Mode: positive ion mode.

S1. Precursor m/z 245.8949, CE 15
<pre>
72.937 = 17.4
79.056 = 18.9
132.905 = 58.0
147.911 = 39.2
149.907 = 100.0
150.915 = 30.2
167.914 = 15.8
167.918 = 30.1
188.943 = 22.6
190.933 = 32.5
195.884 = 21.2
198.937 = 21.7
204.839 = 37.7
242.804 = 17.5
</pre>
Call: Reads as inorganic or metal-containing ion. A better scan would help confirm this. Confidence 0.78. RT = 6 s

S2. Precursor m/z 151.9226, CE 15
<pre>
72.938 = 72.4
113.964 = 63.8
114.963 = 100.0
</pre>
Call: Reads as inorganic or metal-containing ion. Confidence 0.80. RT = 8 s

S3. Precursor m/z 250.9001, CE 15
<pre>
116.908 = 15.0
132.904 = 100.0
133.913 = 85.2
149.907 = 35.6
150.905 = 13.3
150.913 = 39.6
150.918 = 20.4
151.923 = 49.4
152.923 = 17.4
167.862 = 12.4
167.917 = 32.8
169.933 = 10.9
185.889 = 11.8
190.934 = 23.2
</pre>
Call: Reads as inorganic or metal-containing ion. Confidence 0.80. RT = 9 s

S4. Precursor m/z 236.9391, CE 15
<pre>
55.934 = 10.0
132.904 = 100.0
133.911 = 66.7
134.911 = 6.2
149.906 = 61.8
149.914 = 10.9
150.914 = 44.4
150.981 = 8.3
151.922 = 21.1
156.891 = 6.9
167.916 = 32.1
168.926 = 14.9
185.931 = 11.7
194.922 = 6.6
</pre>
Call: Reads as inorganic or metal-containing ion. Confidence 0.80. RT = 9 s

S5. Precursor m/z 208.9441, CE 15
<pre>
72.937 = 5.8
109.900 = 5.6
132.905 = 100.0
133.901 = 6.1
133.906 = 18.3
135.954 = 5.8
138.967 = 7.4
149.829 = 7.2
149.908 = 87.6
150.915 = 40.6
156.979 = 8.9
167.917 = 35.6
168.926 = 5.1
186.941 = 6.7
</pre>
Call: Reads as inorganic or metal-containing ion. Confidence 0.80. RT = 32 s

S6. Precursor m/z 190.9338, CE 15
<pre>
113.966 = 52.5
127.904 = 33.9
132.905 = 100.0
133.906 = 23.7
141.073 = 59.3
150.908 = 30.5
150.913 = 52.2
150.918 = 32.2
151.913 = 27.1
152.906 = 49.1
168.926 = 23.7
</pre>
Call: Reads as inorganic or metal-containing ion. A better scan would help confirm this. Confidence 0.78. RT = 36 s

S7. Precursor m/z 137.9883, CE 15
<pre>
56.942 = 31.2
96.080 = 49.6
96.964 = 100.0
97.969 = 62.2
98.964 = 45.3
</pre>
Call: Reads as inorganic or metal-containing ion. A better scan would help confirm this. Confidence 0.78. RT = 36 s

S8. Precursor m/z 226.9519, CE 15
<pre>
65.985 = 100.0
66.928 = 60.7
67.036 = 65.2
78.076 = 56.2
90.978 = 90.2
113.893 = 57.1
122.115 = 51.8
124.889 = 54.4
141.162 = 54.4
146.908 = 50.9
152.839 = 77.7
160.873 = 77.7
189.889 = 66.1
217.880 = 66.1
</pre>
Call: Likely salt cluster ion: C3HO4F3Na3+. A better scan would help confirm this. Confidence 0.95. RT = 43 s

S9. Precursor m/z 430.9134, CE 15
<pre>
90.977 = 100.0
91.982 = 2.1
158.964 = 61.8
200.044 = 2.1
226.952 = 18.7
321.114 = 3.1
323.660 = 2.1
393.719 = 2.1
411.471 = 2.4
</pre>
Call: Likely salt cluster ion: C6H6O12Na7+. Confidence 0.84. RT = 44 s

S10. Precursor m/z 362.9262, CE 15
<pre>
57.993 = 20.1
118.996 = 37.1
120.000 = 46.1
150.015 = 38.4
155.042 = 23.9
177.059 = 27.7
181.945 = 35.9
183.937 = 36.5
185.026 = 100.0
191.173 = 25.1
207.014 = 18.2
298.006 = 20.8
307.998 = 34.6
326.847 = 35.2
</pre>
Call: Likely salt cluster ion: C5H5O10Na6+. A better scan would help confirm this. Confidence 0.92. RT = 44 s

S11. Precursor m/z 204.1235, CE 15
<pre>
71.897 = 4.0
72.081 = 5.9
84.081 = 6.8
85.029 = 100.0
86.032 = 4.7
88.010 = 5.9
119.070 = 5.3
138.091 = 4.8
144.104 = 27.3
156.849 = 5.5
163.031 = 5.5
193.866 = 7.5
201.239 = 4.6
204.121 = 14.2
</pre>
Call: Composition C9H18NO4+; not identified further. A better scan would help confirm this. Confidence 0.98. RT = 51 s.
Assigned peaks: 204.121 C9H18NO4+ (precursor) | 138.091 C8H12NO+ (loss of CH6O3) | 119.070 C5H11O3+ (loss of C4H7NO) | 85.029 C4H5O2+ (loss of C5H13NO2) | 84.081 C5H10N+ (loss of C4H8O4) | 72.081 C4H10N+ (loss of C5H8O4)

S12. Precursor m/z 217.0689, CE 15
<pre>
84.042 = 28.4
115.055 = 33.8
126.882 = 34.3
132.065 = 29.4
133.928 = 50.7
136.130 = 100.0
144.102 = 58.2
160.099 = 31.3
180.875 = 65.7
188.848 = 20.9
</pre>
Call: No formula scored well. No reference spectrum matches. RT = 52 s

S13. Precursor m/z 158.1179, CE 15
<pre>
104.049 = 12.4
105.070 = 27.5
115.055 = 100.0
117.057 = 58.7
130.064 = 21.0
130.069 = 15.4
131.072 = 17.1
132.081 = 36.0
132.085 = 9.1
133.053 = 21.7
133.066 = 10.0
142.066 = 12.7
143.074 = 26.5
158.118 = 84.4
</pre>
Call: Tentative composition C8H16NO2+. Much of the strong signal is not assigned to this ion. RT = 52 s

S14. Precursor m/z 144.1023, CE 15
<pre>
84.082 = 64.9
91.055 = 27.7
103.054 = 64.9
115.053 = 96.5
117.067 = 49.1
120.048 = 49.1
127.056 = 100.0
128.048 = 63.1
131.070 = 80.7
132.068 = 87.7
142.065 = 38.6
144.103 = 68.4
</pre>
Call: Tentative composition C7H14NO2+. A better scan would help confirm this. Much of the strong signal is not assigned to this ion. RT = 53 s

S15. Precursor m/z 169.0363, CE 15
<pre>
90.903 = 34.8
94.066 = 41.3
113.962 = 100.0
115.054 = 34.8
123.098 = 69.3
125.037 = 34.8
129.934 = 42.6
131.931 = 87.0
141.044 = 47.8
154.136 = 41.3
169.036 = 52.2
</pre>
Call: Tentative composition C5H5N4O3+. A better scan would help confirm this. Much of the strong signal is not assigned to this ion. RT = 53 s

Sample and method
Instrument: Waters SYNAPT G2-S
